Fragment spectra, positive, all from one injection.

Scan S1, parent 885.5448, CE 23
885.5449,"0.625" "C45H83NaO13P+ precursor"
643.5264,"0.030"
625.5153,"0.177"
603.5339,"0.206"
302.1364,"0.063"
283.0188,"1.000" "C6H13NaO9P+"
184.0734,"0.047"
104.1071,"0.064"
ID: Ion C45H83NaO13P+, likely [M+Na]+ of C45H83O13P; structure open. Class: Glycerophospholipids. Eluted at 405 s.

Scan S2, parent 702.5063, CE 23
561.4872,"0.205" "C36H65O4+"
184.0732,"1.000" "C5H15NO4P+"
ID: Ion formula probably C38H73NO8P+. Class: Glycerophospholipids. Eluted at 410 s.

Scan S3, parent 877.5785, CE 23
820.4883,"0.084"
809.5041,"0.184"
741.5199,"0.109" "C45H74O6P+"
617.5495,"1.000" "C40H73O4+"
591.5315,"0.147"
508.6107,"0.074"
296.2372,"0.082"
287.1441,"0.126"
286.1416,"0.414" "C14H22O6+•"
270.9963,"0.078"
207.1282,"0.092"
184.0737,"0.228" "C9H12O4+•"
178.1920,"0.075"
125.8722,"0.100"
104.1070,"0.477"
ID: Likely the lipid PI 37:2 (C46H85O13P, [M+H]+). Eluted at 418 s.

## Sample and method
Sample origin: Homo sapiens
MS platform: Thermo Orbitrap Exploris 240
Preparation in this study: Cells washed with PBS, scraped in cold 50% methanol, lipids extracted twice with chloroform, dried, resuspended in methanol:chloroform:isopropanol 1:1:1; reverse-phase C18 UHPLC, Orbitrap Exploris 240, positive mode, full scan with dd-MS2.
Strain: HFF-hTERT fibroblasts
Time: 72 hours post infection
Treatment: HCMV infection (TB40/E-GFP)
Material: cultured fibroblast cells
Project: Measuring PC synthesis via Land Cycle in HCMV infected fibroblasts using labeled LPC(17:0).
